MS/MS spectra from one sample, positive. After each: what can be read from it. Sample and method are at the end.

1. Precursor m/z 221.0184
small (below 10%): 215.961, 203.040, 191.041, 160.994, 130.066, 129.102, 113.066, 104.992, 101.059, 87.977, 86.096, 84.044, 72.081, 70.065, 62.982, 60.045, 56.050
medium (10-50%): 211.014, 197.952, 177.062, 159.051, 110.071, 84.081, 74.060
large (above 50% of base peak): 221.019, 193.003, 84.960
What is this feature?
No annotation. Observed at 0.3 min.

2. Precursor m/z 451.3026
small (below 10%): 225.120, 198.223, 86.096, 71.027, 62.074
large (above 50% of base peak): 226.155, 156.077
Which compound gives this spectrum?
The ion at 226.155 would be the monomer if this is a proton-bound dimer. By mass alone: 156.077 C6H10N3O2+, 86.096 C5H12N+. Observed at 3.3 min.

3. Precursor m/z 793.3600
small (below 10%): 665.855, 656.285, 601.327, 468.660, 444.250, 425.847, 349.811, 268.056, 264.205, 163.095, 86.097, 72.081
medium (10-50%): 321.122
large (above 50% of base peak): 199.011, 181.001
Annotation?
By mass alone: 86.097 C5H12N+, 72.081 C4H10N+. Observed at 4.2 min.

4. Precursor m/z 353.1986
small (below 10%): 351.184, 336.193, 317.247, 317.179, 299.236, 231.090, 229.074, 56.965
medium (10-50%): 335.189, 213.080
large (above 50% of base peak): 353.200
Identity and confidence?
Likely metal adduct ion. Estimated probability 0.64. Observed at 5.3 min.

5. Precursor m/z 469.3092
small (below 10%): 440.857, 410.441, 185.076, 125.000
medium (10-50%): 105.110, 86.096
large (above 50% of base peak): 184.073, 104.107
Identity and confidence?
Best ion formula, uncertain: C22H47NO7P+. The selected precursor is its M+1 isotope peak. Estimated probability 0.72. Observed at 5.7 min.

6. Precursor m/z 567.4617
small (below 10%): 111.117 [C8H15+]
medium (10-50%): 297.242 [C18H33O3+], 261.221 [C18H29O+], 253.216 [C16H29O2+], 235.205 [C16H27O+], 217.195 [C16H25+], 175.147 [C13H19+], 165.128 [C11H17O+], 161.133 [C12H17+], 147.117 [C11H15+], 137.132 [C10H17+], 135.117 [C10H15+], 133.101 [C10H13+], 123.117 [C9H15+], 121.101 [C9H13+], 119.086 [C9H11+], 107.085 [C8H11+], 97.101 [C7H13+], 93.070 [C7H9+], 83.086 [C6H11+], 79.054 [C6H7+], 69.070 [C5H9+], 67.055 [C5H7+], 55.055 [C4H7+]
large (above 50% of base peak): 279.231 [C18H31O2+], 109.101 [C8H13+], 95.085 [C7H11+], 81.070 [C6H9+]
What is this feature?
Best ion formula, uncertain: C34H63O6+. Estimated probability 0.53. Observed at 7.2 min.

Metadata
Organism: Rattus
Acquired on: Q Exactive
Study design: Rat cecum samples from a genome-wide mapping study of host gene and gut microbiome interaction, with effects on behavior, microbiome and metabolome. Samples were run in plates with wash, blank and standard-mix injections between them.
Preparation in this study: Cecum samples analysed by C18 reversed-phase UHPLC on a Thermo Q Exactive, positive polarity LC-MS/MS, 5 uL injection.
Material: cecum
Method: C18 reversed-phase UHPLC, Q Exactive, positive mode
Project: SEED - Rat Cecum
Repository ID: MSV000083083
